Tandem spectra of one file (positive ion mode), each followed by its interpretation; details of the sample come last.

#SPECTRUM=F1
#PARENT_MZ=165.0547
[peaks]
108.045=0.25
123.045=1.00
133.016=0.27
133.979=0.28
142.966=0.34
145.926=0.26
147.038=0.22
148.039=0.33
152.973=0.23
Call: Neutral losses: C2H2O to 123.045. Fragments with one fitting formula: 123.045 C7H7O2+, 108.045 C6H6NO+. Elutes at 35 s.

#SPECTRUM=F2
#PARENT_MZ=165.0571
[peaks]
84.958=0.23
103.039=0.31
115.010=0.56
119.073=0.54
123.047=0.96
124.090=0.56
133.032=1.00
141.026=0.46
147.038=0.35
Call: Neutral losses: C2H2O to 123.047. Fragments with one fitting formula: 103.039 C4H7O3+. Elutes at 35 s.

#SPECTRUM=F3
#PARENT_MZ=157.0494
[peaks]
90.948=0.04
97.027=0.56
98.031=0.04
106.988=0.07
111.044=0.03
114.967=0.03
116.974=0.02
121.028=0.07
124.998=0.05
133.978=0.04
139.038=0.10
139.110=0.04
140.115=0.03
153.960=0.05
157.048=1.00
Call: Ion formula probably C7H9O4+. The call may need more than this one scan. Elutes at 69 s.

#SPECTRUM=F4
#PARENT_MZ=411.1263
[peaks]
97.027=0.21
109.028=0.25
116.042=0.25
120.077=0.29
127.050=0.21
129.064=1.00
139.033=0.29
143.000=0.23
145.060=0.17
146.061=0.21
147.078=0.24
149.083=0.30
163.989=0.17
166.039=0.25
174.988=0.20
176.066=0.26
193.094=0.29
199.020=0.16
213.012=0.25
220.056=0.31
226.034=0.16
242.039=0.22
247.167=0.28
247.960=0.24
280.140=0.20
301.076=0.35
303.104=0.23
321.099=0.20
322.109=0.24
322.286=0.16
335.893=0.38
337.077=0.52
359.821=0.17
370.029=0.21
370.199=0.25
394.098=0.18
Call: Neutral losses: NH3 to 394.098. Fragments with one fitting formula: 145.060 C5H9N2O3+, 127.050 C5H7N2O2+. Elutes at 115 s.

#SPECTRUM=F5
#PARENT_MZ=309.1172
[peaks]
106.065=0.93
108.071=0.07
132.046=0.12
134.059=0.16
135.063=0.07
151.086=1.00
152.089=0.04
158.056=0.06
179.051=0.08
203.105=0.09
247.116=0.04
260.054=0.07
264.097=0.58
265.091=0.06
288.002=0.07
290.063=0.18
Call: Neutral losses: CH3NO to 264.097. Fragments with one fitting formula: 106.065 C7H8N+. Elutes at 118 s.

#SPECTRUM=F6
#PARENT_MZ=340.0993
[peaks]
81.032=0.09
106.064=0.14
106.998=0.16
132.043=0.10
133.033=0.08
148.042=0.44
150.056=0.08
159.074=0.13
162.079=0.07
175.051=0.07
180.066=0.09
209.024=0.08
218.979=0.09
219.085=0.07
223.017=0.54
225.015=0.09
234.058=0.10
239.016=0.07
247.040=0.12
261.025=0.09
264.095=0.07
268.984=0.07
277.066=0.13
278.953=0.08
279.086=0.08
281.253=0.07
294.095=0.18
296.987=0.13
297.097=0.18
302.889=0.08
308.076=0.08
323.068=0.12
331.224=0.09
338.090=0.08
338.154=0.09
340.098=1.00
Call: Fragments with one fitting formula: 106.064 C7H8N+. Elutes at 122 s.

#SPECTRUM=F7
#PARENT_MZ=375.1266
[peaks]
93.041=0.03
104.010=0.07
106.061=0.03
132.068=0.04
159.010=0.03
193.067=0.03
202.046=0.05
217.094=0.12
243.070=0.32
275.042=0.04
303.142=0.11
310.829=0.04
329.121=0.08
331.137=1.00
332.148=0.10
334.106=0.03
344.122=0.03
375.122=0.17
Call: C15H20N4NaO6+; most likely C15H20N4O6 as [M+Na]+. No structure assigned. This ion alone may not settle the call. Elutes at 125 s.
Peak assignments: 331.137 C14H20N4NaO4+ | 329.121 C14H18N4NaO4+ | 303.142 C13H20N4NaO3+ | 243.070 C6H12N4NaO5+ | 217.094 C10H14N2NaO2+ | 202.046 C6H8N3O5+

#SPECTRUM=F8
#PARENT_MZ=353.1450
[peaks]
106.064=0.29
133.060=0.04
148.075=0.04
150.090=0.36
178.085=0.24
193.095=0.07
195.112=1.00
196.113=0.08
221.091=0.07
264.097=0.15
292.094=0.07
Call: C15H21N4O6+; most likely C15H20N4O6 as [M+H]+. No structure assigned. Elutes at 127 s.
Peak assignments: 264.097 C12H14N3O4+ | 221.091 C11H13N2O3+ | 195.112 C10H15N2O2+ | 178.085 C10H12NO2+ | 148.075 C9H10NO+ | 133.060 C4H9N2O3+ | 106.064 C7H8N+

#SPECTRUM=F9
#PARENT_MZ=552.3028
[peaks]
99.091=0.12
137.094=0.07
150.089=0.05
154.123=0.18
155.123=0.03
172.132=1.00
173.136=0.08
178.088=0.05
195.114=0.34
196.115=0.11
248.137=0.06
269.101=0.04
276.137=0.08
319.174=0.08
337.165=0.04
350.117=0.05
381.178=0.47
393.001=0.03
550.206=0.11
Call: Fragments with one fitting formula: 154.123 C9H16NO+, 99.091 C5H11N2+. Elutes at 137 s.

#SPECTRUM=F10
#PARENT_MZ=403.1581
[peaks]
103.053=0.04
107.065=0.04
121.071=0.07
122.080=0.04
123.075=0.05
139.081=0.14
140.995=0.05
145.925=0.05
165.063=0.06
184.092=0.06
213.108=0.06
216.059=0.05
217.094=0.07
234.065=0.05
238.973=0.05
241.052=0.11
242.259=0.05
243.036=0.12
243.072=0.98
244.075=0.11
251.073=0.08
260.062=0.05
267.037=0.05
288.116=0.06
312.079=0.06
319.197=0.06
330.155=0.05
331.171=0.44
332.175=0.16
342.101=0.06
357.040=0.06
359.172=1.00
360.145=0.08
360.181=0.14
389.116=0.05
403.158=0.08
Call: Ion formula probably C17H24N4NaO6+. This ion alone may not settle the call. Elutes at 138 s.

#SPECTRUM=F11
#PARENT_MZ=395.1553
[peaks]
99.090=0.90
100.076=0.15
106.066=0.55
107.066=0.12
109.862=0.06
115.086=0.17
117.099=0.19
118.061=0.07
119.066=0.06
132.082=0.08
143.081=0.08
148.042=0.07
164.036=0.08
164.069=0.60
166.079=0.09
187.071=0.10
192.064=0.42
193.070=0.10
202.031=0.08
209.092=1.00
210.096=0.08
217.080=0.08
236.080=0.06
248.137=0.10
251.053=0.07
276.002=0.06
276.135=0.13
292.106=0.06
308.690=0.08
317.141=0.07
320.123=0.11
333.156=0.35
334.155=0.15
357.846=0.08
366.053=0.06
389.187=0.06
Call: Neutral losses: C2H5NO2 to 320.123. Fragments with one fitting formula: 143.081 C6H11N2O2+, 115.086 C5H11N2O+, 106.066 C7H8N+, 100.076 C5H10NO+. Elutes at 140 s.

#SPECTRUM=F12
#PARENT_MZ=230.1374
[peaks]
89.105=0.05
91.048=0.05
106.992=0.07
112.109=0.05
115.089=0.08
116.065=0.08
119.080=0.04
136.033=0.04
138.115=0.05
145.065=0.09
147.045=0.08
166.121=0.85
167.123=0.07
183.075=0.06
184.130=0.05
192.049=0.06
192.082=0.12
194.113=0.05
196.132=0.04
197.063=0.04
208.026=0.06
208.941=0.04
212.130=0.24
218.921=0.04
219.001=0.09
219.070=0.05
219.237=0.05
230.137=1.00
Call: Ion formula probably C11H20NO4+. Elutes at 140 s.

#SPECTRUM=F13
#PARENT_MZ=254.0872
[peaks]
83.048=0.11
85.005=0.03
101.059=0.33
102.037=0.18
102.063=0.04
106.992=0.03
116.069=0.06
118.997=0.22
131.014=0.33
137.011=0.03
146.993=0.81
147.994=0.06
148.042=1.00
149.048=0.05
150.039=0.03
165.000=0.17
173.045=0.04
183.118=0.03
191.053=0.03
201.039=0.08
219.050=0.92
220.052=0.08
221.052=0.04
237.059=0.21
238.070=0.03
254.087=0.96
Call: Neutral losses: NH3 to 237.059, H2O + NH3 to 219.050. Elutes at 143 s.

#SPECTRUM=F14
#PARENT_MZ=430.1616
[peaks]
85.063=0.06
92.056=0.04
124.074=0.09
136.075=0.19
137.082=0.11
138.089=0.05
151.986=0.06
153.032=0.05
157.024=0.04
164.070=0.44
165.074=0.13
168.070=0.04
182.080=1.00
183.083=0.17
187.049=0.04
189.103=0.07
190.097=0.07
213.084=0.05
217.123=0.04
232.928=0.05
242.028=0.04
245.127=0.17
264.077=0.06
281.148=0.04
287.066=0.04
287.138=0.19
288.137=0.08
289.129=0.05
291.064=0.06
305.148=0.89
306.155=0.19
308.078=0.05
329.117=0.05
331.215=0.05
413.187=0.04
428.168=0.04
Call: Candidate ion formulas, none certain: C21H24N3O7+ 0.25. Elutes at 148 s.

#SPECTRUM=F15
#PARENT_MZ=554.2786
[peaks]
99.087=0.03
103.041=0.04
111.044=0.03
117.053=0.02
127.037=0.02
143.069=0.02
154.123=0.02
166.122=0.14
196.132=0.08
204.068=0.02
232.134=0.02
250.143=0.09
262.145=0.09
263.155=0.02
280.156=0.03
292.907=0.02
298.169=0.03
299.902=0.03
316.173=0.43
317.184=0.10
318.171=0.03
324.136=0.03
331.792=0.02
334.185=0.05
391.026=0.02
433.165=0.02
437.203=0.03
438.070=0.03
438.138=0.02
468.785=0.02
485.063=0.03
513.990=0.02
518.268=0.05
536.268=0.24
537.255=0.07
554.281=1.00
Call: Neutral losses: H2O to 536.268. Fragments with one fitting formula: 154.123 C9H16NO+. Elutes at 150 s.

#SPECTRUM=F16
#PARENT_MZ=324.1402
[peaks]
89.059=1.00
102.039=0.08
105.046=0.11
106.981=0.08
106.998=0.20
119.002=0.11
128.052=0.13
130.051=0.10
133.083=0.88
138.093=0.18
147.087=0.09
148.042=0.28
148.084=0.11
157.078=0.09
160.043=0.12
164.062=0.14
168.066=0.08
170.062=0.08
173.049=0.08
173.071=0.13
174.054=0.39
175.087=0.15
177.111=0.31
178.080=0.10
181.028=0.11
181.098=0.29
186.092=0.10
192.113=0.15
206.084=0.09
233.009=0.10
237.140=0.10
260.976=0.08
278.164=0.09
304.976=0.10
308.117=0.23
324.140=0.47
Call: Fragments with one fitting formula: 168.066 C8H10NO3+, 89.059 C4H9O2+. Often a marker: 89.059 (polyethylene glycol unit); isomers are possible. Elutes at 150 s.

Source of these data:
Sample origin: Homo sapiens
Mass spectrometer: maXis
Study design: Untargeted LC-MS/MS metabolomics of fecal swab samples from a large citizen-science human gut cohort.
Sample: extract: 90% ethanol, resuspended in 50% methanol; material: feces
Study: AmericanGut3K dataset
Keywords: Fecal
